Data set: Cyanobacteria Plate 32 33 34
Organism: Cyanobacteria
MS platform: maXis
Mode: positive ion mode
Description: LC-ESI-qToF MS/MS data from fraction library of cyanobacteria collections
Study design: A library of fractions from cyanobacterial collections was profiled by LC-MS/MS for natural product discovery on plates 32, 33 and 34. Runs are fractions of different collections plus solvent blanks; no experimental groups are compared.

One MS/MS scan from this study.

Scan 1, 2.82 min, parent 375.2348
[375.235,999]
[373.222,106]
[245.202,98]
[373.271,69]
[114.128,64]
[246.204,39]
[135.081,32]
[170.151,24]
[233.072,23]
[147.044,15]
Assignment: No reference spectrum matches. No formula scored well. Fragments with one fitting formula: 135.081 C9H11O+, 114.128 C7H16N+.
